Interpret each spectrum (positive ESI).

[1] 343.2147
79.0560:5[C6H7+] 83.0493:6[C5H7O+] 93.0709:5[C7H9+] 97.0273:7[C5H5O2+] 97.0646:13[C6H9O+] 105.0447:7 107.0446:7 107.0862:15[C8H11+] 109.0646:9[C7H9O+] 113.0949:7[C7H13O+] 115.0386:18[C5H7O3+] 121.0996:23[C9H13+] 122.1076:9 125.0956:5[C8H13O+] 136.1184:6 145.1011:6[C11H13+ (C7H18O6 lost)] 147.0820:15[C10H11O+ (C8H20O5 lost)] 161.0930:6 191.1812:14[C14H23+ (C4H8O6 lost)] 201.1662:6[C15H21+ (C3H10O6 lost)] 209.1897:100[C14H25O+ (C4H6O5 lost)] 210.1871:10 219.1734:8[C15H23O+ (C3H8O5 lost)] 233.1561:7[C15H21O2+ (C3H10O4 lost)] 237.1808:15 247.9265:6 250.7988:8 255.1645:6 255.1939:35[C15H27O3+ (C3H4O3 lost)] 256.2044:5 265.1821:14[C16H25O3+ (C2H6O3 lost)] 266.1824:11 269.2109:66[C16H29O3+ (C2H2O3 lost)] 270.2154:5 297.2054:5[C17H29O4+ (CH2O2 lost)] 325.2832:5
Call: Ion C18H31O6+, likely [M+H]+ of C18H30O6; structure open. Retention 234 s.
Structure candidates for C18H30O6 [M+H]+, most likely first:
- 2-(1-carboxydodecyl)-5-oxooxolane-2-carboxylic acid, CCCCCCCCCCCC(C(=O)O)C1(C(=O)O)CCC(=O)O1 38%
- 2-(2-methoxycarbonyl-5-oxooxolan-2-yl)dodecanoic acid, CCCCCCCCCCC(C(=O)O)C1(C(=O)OC)CCC(=O)O1 8%
- none of these 54%

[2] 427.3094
79.0544:35[C6H7+] 81.0706:39[C6H9+] 91.0567:30 93.0687:36[C7H9+] 95.0851:77[C7H11+] 97.0648:21[C6H9O+] 105.0439:21 105.0673:18 107.0858:34[C8H11+] 109.1001:51[C8H13+] 111.0793:16[C7H11O+] 111.1138:18 119.0851:29[C9H11+] 121.0981:16 123.0799:33[C8H11O+] 129.0562:20[C6H9O3+] 135.0796:20[C9H11O+] 135.1148:47 145.1027:18[C11H13+] 149.1314:30[C11H17+] 153.0894:29[C9H13O2+] 159.1140:16 175.1451:25 177.1638:40[C13H21+] 179.1091:19 195.1730:38[C13H23O+] 215.1790:34[C16H23+] 221.1555:21[C14H21O2+] 233.1902:28[C16H25O+ (C8H18O5 lost)] 237.1476:26[C14H21O3+ (C10H22O3 lost)] 251.1986:100[C16H27O2+ (C8H16O4 lost)] 252.2024:19 325.2328:18 391.2944:25 409.2920:82[C24H41O5+ (H2O lost)] 427.3060:28[C24H43O6+ (precursor)]
Call: Best ion formula, uncertain: C24H43O6+. Retention 207 s.

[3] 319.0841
84.9581:17 128.0593:10 129.0692:6[C10H9+ (C6H6O7 lost)] 131.0766:7 141.0704:4[C11H9+ (C5H6O7 lost)] 144.0539:4 145.0654:9[C10H9O+ (C6H6O6 lost)] 150.0314:4 157.0647:16[C11H9O+ (C5H6O6 lost)] 159.0796:8[C11H11O+ (C5H4O6 lost)] 161.0573:4 161.0882:5 162.9757:6 169.0730:5 180.9818:11 185.0242:4 185.0596:50[C12H9O2+ (C4H6O5 lost)] 186.0582:4 187.0756:9[C12H11O2+ (C4H4O5 lost)] 197.0572:4 198.9975:12 200.0434:8 203.0694:10[C12H11O3+ (C4H4O4 lost)] 213.0554:54[C13H9O3+ (C3H6O4 lost)] 214.0591:35 214.2341:3 215.0687:100[C13H11O3+ (C3H4O4 lost)] 216.0763:7 217.0826:4 231.0631:7[C13H11O4+ (C3H4O3 lost)] 241.0428:4 243.0553:6 259.0569:71 273.0797:3 287.0548:30[C15H11O6+ (CH4O lost)] 288.0616:9
Call: Ion C16H15O7+, likely [M+H]+ of C16H14O7; structure open. Retention 186 s.

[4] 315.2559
79.0533:40[C6H7+] 81.0688:100[C6H9+] 83.0784:12 92.0564:14 93.0703:41[C7H9+] 95.0527:11 95.0837:38[C7H11+] 107.0505:10[C7H7O+] 107.0861:27[C8H11+] 109.0995:22[C8H13+] 117.0696:24[C9H9+ (C9H26O4 lost)] 118.0724:11 119.0864:10[C9H11+ (C9H24O4 lost)] 121.1017:25[C9H13+ (C9H22O4 lost)] 125.1038:16 131.0865:18[C10H11+ (C8H24O4 lost)] 135.1142:37 139.1091:25 142.1286:10 145.0936:13 147.1152:12[C11H15+ (C7H20O4 lost)] 148.1135:11 155.1422:11[C10H19O+ (C8H16O3 lost)] 157.0817:12 158.0613:11 159.1121:13 163.0813:11 163.1105:31[C11H15O+ (C7H20O3 lost)] 166.0707:13 173.1153:16[C9H17O3+ (C9H18O lost)] 175.1636:16 233.2345:10 261.2206:25[C18H29O+ (3 H2O lost)] 273.1164:12 279.2332:40[C18H31O2+ (2 H2O lost)] 280.2344:10
Call: Best ion formula, uncertain: C18H35O4+. Retention 226 s.

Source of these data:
Instrument: Maxis II HD Bruker q-TOF
Preparation in this study: Pooled pure compounds per plate column, analysed by LC-ESI-MS/MS on a Maxis II HD Bruker q-TOF in positive mode with one LC method.
This injection: run type: standard; material: 3-[(E)-prop-1-enyl]pentanedioic acid
Project: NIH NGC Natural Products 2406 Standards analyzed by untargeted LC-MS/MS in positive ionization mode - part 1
